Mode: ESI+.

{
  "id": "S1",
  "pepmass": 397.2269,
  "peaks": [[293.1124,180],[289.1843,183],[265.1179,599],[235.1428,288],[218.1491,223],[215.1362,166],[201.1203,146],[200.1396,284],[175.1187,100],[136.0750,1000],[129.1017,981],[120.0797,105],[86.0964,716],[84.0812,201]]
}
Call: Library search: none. No confident formula. Low-mass fragments fit 86.0964 C5H12N+, 84.0812 C5H10N+. Often a marker: 86.0964 (leucine or isoleucine immonium), 84.0812 (lysine or pipecolate immonium); isomers are possible. RT = 2.6 min

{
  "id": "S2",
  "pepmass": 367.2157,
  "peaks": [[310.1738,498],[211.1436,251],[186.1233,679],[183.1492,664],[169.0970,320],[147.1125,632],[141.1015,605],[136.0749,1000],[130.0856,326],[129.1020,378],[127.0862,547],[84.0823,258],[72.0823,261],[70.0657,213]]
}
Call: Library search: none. Ranked ion formulas (unconfirmed): C18H31N4O2S+ 0.14. Low-mass fragments fit 169.0970 C8H13N2O2+, 147.1125 C6H15N2O2+, 129.1020 C6H13N2O+, 70.0657 C4H8N+. Often a marker: 70.0657 (proline immonium); isomers are possible. RT = 2.7 min

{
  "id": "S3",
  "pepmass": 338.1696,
  "peaks": [[221.1280,306,"C12H17N2O2+ loss of C4H7NO3"],[188.0686,146],[176.1058,168,"C11H14NO+ loss of C5H10N2O4"],[158.0937,165],[151.0082,96],[149.0101,237],[146.0597,212,"C9H8NO+ loss of C7H16N2O4"],[136.0745,370,"C8H10NO+"],[133.0632,85],[129.1023,380,"C6H13N2O+"],[123.0427,114,"C5H5N3O+•"],[121.0837,134],[120.0805,1000],[74.0613,79]]
}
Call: [M+H]+ of C16H23N3O5; a weak lead is Thr-Phe-Ala, CC(NC(=O)C(Cc1ccccc1)NC(=O)C(N)C(C)O)C(=O)O or something close to it. RT = 1.1 min.
Possible structures for C16H23N3O5 [M+H]+ (probability): Thr-Phe-Ala, CC(NC(=O)C(Cc1ccccc1)NC(=O)C(N)C(C)O)C(=O)O, p=51%; something else, p=49%

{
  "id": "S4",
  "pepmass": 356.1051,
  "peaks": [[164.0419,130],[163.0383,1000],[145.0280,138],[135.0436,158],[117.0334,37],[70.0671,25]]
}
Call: [M+H]+ of C16H18O9, probably Chlorogenic Acid, O=C(C=Cc1ccc(O)c(O)c1)OC1CC(O)(C(=O)O)CC(O)C1O. What was isolated is the M+1 isotope of that ion. RT = 2.2 min

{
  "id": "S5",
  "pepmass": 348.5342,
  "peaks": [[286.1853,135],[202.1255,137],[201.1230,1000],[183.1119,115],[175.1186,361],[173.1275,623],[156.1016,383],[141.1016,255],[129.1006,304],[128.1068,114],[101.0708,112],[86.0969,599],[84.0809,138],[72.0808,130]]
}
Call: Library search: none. No confident formula. Low-mass fragments fit 128.1068 C7H14NO+, 101.0708 C4H9N2O+, 86.0969 C5H12N+, 84.0809 C5H10N+, 72.0808 C4H10N+. Often a marker: 86.0969 (leucine or isoleucine immonium); isomers are possible. RT = 2.4 min

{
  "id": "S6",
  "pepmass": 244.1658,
  "peaks": [[224.1748,82],[214.1950,49],[197.1619,102],[197.0614,61],[164.9835,47],[161.0114,116],[152.1441,91],[149.0115,129],[131.0022,54],[129.1022,956,"C6H13N2O+ loss of C5H9NO2"],[93.0202,63],[86.0966,122,"C5H12N+ loss of C6H10N2O3"],[84.0812,1000,"C5H10N+ loss of C6H12N2O3"],[72.0817,188]]
}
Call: Tentative composition C11H22N3O3+. RT = 1.3 min.
Possible structures for C11H21N3O3 [M+H]+ (probability): Lysylproline, NCCCCC(N)C(=O)N1CCCC1C(=O)O, p=27%; prolyllysine, NCCCCC(NC(=O)C1CCCN1)C(=O)O, p=4%; something else, p=69%

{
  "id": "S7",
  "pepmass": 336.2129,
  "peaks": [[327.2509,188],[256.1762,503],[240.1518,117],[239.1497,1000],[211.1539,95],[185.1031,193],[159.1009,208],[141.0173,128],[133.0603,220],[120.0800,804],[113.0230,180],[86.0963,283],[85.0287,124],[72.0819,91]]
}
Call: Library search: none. No confident formula. Low-mass fragments fit 113.0230 C5H5O3+, 86.0963 C5H12N+, 85.0287 C4H5O2+. Often a marker: 86.0963 (leucine or isoleucine immonium); isomers are possible. RT = 2.6 min

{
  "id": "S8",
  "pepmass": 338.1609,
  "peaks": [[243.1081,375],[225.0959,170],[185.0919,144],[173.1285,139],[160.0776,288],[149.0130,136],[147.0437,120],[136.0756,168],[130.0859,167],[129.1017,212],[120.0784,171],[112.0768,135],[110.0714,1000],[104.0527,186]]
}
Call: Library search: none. No confident formula. Low-mass fragments fit 136.0756 C8H10NO+, 130.0859 C6H12NO2+. Often a marker: 136.0756 (tyrosine immonium); isomers are possible. RT = 0.6 min

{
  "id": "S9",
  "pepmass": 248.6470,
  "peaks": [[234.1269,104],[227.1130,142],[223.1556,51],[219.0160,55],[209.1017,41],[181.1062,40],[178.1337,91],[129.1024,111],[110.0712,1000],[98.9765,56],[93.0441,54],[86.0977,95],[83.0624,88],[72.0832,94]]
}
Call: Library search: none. No confident formula. RT = 1.5 min

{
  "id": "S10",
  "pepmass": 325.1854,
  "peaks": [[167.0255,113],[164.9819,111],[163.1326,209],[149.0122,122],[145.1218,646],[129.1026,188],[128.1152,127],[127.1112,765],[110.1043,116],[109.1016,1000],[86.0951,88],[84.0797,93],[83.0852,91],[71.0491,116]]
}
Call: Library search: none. Ranked ion formulas (unconfirmed): C14H29O8+ 0.57. The first would be C14H28O8 as [M+H]+. Under C14H29O8+: fragments: 163.1326 C8H19O3+, 145.1218 C8H17O2+, 127.1112 C8H15O+, 109.1016 C8H13+, 83.0852 C6H11+, 71.0491 C4H7O+. Mass differences fit C6H10O5 to 163.1326, C6H12O6 to 145.1218. RT = 0.8 min

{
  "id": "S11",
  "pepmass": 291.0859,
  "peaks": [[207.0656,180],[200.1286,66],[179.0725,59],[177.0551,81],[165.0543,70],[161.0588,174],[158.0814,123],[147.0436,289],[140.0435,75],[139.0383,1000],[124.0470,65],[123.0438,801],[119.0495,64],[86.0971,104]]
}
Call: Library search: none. No confident formula. Low-mass fragments fit 158.0814 C7H12NO3+, 123.0438 C7H7O2+. RT = 2.7 min

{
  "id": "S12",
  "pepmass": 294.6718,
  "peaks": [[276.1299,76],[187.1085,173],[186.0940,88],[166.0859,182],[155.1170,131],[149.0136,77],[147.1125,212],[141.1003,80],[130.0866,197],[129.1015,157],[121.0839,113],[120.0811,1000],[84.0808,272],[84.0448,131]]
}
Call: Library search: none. No confident formula. Low-mass fragments fit 84.0808 C5H10N+, 84.0448 C4H6NO+. Often a marker: 84.0808 (lysine or pipecolate immonium); isomers are possible. RT = 0.9 min

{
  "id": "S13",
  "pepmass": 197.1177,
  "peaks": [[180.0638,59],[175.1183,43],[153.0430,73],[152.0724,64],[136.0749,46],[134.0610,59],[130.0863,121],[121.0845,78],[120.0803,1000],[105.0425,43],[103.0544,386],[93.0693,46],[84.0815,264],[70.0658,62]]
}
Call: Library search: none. No confident formula. Low-mass fragments fit 130.0863 C6H12NO2+. RT = 0.5 min

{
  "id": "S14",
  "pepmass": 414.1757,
  "peaks": [[249.0946,74],[220.0941,51],[220.0605,54,"C11H10NO4+ loss of C8H18O5"],[213.0745,93,"C10H13O5+"],[185.0801,73,"C9H13O4+"],[167.0875,81],[166.0856,689,"C9H12NO2+"],[157.0482,92,"C7H9O4+"],[149.0610,70],[131.0474,60],[129.1012,81],[121.0832,117],[120.0805,1000],[110.0702,57]]
}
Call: Tentative composition C19H28NO9+. RT = 0.5 min

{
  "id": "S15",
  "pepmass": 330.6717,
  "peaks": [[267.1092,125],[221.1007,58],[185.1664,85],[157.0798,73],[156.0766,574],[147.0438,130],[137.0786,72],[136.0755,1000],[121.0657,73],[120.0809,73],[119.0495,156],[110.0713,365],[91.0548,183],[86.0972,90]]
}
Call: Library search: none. No confident formula. Low-mass fragments fit 91.0548 C7H7+. Often a marker: 91.0548 (benzyl or tropylium); isomers are possible. RT = 2.4 min

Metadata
Source given for the study: food metagenome
MS platform: maXis
Study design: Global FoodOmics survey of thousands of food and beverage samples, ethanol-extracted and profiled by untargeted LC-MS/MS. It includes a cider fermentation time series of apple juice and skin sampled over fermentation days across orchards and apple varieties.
Sample metadata: extract: methanol; method: C18 reverse phase, positive ESI, maXis Impact HD; material: supernatant from fermenting juice; strain: apple variety Ribston Pippen; time: day 10 of fermentation; latitude and longitude as deposited: 33.07 N, 116.59 W
Study: GFOP - Food - Plate1-26;28
